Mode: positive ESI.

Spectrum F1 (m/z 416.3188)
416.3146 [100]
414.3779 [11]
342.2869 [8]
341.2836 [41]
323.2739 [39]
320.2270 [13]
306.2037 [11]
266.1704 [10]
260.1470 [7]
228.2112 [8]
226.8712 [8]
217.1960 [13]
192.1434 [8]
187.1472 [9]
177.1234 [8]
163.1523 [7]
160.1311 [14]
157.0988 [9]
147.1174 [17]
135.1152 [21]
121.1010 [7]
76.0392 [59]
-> Small ions: 147.1174 C11H15+, 121.1010 C9H13+, 76.0392 C2H6NO2+. RT = 9.4 min

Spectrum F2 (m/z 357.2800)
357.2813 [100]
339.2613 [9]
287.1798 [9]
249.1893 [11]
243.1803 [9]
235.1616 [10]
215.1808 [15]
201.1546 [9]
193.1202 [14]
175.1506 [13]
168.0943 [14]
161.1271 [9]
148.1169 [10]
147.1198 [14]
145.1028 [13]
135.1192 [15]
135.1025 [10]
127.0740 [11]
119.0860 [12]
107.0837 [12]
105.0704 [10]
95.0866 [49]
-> Small ions: 119.0860 C9H11+, 105.0704 C8H9+. RT = 9.4 min

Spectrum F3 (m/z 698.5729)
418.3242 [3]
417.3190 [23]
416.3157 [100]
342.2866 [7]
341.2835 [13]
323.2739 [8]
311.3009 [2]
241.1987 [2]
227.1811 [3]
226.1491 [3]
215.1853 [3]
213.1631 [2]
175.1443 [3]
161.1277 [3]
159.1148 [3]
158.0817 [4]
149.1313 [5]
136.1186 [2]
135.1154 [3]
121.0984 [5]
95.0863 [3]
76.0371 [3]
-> Likely formula C44H75NO5 ([M+H]+, ion C44H76NO5+). Likely class: Steroids and steroid derivatives. This scan alone may not settle the call. RT = 9.4 min.
Structure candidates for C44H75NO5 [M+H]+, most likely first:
  CCCCCCCCC=CCCCCCCCC(=O)OC1CCC2(C)C(CCC3C2CCC2(C)C(C(C)CCC(=O)NCC(=O)O)CCC32)C1 (40%)
  other (60%)
Peak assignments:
  323.2739 = C24H35+
  341.2835 = C24H37O+
  416.3157 = C26H42NO3+

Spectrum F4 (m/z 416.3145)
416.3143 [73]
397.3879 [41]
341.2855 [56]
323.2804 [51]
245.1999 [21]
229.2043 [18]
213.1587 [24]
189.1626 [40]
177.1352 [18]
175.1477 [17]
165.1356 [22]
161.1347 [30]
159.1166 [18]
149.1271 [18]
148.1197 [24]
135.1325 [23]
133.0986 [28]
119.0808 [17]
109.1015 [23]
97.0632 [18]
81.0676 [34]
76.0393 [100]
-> [M+H-H2O]+ of C26H43NO4; a weak lead is Glycolithocholic acid, CC(CCC(=O)NCC(=O)O)C1CCC2C3CCC4CC(O)CCC4(C)C3CCC12C or something close to it. RT = 9.4 min

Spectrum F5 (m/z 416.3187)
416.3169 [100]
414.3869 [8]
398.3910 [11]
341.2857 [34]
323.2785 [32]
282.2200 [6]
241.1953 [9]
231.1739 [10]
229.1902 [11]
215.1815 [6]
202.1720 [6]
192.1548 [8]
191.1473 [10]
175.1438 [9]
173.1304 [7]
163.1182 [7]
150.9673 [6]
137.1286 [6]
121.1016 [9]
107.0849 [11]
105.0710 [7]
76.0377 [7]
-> Ion formula probably C26H42NO3+. This scan alone may not settle the call. RT = 9.4 min

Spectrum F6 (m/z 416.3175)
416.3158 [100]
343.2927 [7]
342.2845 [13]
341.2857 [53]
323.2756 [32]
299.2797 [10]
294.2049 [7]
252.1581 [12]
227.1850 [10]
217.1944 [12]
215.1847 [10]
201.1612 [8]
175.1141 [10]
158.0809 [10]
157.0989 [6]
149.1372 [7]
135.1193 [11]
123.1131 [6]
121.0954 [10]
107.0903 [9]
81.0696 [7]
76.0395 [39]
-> Ion formula probably C26H42NO3+. RT = 9.5 min

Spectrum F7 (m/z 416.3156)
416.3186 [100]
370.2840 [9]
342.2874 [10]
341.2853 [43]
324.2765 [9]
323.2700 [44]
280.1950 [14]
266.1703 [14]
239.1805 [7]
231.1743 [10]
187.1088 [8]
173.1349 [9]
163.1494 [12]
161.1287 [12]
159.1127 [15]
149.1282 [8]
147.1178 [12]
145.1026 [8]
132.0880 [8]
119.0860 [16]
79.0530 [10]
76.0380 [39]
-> Small ions: 161.1287 C7H17N2O2+, 159.1127 C7H15N2O2+, 149.1282 C6H17N2O2+, 119.0860 C9H11+. RT = 9.5 min

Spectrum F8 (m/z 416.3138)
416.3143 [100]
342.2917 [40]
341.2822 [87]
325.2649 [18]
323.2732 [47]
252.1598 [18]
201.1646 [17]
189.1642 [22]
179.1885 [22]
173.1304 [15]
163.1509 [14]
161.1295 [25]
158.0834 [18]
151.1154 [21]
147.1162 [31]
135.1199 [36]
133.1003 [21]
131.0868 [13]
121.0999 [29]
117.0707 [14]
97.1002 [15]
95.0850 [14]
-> Mass differences fit C2H5NO2 to 341.2822. Small ions: 147.1162 C11H15+, 133.1003 C10H13+, 95.0850 C7H11+. RT = 9.5 min

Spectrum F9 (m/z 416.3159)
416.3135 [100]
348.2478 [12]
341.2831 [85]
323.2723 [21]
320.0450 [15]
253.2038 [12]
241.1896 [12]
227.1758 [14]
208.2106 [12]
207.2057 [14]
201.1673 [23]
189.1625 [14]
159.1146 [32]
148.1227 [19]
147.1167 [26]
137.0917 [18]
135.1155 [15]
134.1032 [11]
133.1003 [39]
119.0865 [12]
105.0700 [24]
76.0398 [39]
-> The ion is C26H42NO3+. RT = 9.5 min

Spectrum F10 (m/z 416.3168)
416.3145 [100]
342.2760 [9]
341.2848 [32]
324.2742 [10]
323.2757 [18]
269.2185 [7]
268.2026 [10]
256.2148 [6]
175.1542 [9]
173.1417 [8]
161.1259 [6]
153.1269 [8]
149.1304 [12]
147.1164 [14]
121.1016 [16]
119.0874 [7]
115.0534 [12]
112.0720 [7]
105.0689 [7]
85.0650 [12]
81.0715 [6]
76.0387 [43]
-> The ion is C26H42NO3+. RT = 9.5 min

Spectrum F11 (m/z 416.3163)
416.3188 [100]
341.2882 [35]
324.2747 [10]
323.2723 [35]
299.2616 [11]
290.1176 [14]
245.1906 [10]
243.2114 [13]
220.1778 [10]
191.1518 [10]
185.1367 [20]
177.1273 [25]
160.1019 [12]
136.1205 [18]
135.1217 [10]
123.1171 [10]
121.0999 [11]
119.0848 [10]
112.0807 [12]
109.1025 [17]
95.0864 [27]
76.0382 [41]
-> Small ions: 123.1171 C9H15+, 119.0848 C9H11+. RT = 9.5 min

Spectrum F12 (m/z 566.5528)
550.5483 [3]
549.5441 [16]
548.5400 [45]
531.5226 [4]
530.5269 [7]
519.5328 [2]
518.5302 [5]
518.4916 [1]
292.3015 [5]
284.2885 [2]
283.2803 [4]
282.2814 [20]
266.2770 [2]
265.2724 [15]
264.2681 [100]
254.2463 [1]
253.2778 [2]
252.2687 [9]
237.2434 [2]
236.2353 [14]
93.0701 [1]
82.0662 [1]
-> Likely formula C36H71NO3 ([M+H]+, ion C36H72NO3+). This scan alone may not settle the call. RT = 9.6 min.
Peak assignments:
  252.2687 = C17H34N+
  264.2681 = C18H34N+
  518.5302 = C35H68NO+
  530.5269 = C36H68NO+
  548.5400 = C36H70NO2+

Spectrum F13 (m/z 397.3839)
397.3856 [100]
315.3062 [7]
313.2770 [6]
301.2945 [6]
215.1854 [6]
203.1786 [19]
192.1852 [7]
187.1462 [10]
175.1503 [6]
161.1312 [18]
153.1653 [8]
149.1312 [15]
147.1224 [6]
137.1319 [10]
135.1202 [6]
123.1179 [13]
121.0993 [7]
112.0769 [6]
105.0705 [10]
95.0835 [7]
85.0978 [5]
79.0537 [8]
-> Small ions: 137.1319 C10H17+, 105.0705 C8H9+, 79.0537 C6H7+. RT = 9.7 min

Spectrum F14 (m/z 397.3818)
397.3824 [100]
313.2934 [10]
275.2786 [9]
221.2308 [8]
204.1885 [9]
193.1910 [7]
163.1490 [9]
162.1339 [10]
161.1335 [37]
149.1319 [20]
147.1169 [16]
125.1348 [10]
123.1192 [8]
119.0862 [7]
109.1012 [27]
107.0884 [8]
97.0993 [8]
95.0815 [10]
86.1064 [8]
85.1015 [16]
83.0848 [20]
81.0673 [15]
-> The ion is C29H49+. This scan alone may not settle the call. RT = 9.7 min

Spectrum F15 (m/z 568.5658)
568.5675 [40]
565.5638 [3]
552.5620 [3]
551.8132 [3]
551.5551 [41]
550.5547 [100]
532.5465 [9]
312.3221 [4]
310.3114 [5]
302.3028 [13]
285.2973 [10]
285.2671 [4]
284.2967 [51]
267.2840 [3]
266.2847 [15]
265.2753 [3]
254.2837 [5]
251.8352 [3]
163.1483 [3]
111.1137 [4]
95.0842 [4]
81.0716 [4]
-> Probably Cer 36:0;O2, C36H73NO3, as [M+H]+. RT = 9.9 min.
Peak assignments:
  254.2837 = C17H36N+
  266.2847 = C18H36N+
  310.3114 = C20H40NO+
  532.5465 = C36H70NO+
  550.5547 = C36H72NO2+
  568.5675 = C36H74NO3+ (precursor)

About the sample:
Organism or sample type: Homo sapiens
Acquired on: maXis
Extract: 90% ethanol-water
Material: feces (swab extract)
Data set: AMG Veg 500 09222016
